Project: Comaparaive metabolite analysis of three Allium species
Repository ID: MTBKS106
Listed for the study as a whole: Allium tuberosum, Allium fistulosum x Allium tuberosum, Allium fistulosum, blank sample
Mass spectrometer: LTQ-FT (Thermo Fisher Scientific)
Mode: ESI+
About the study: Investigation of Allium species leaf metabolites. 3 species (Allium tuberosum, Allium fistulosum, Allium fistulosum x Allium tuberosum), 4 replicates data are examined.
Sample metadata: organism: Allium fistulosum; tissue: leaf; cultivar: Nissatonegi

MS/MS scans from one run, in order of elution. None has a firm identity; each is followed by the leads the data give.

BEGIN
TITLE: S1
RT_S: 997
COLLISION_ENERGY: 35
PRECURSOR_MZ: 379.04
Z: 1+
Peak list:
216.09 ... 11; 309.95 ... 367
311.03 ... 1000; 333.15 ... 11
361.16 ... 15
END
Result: Likely inorganic or metal-containing ion. This scan alone may not settle the call. (p = 0.78)

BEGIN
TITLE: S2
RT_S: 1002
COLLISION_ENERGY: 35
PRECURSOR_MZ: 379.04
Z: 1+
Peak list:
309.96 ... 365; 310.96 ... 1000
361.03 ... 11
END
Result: Likely inorganic or metal-containing ion. This scan alone may not settle the call. (p = 0.78)

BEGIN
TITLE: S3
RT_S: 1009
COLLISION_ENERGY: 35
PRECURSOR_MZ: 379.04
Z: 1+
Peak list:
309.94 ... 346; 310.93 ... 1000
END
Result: Likely inorganic or metal-containing ion. This scan alone may not settle the call. (p = 0.78)

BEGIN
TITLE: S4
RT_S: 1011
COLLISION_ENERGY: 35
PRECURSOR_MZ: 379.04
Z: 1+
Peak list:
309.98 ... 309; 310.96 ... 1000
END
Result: Likely inorganic or metal-containing ion. This scan alone may not settle the call. (p = 0.78)

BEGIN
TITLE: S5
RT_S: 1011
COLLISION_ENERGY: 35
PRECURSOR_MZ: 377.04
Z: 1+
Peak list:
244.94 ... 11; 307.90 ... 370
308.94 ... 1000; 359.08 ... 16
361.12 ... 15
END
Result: Likely inorganic or metal-containing ion. (p = 0.65)

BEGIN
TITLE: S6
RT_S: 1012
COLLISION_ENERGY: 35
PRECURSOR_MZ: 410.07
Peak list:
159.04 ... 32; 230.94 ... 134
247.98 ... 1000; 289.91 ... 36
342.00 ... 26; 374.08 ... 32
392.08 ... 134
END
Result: Likely inorganic or metal-containing ion. (p = 0.65)

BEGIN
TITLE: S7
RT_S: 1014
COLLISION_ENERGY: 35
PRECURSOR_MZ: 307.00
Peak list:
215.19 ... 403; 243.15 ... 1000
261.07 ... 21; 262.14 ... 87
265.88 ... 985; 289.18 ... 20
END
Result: Likely inorganic or metal-containing ion. This scan alone may not settle the call. (p = 0.78)

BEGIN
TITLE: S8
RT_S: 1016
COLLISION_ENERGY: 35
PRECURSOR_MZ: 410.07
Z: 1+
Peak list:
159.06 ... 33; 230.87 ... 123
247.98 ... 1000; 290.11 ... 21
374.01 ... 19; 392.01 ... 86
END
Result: Likely inorganic or metal-containing ion. (p = 0.65)

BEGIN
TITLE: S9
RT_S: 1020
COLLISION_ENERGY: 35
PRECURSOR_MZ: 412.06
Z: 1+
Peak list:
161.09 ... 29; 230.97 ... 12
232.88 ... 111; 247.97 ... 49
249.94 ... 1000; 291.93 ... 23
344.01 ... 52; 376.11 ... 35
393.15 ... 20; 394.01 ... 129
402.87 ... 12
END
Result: Likely inorganic or metal-containing ion. (p = 0.65)

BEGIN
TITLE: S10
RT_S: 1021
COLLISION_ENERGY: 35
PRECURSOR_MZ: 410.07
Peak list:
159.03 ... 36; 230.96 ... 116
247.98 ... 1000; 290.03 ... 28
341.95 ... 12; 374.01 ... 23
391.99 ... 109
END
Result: Likely inorganic or metal-containing ion. (p = 0.65)

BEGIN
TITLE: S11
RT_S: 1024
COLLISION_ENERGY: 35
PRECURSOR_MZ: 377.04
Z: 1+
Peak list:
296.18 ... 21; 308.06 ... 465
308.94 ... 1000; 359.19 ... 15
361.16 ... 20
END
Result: Likely inorganic or metal-containing ion. This scan alone may not settle the call. (p = 0.78)

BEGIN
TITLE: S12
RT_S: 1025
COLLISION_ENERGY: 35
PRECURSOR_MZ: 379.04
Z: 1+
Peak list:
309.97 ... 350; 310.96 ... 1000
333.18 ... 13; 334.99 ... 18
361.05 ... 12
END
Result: Likely inorganic or metal-containing ion. (p = 0.80)

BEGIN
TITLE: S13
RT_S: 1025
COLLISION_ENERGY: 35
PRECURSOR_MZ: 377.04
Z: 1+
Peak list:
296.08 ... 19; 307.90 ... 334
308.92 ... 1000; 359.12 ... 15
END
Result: Likely inorganic or metal-containing ion. (p = 0.65)

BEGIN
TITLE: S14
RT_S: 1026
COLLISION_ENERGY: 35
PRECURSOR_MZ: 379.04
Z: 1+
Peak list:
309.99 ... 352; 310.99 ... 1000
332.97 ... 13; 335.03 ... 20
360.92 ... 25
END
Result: Likely inorganic or metal-containing ion. This scan alone may not settle the call. (p = 0.78)

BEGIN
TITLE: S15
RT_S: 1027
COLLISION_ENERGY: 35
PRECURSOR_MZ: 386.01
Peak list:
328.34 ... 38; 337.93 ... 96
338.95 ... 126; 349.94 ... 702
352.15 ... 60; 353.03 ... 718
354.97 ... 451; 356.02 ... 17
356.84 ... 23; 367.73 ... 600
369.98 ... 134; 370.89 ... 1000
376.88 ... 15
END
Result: Likely inorganic or metal-containing ion. (p = 0.65)
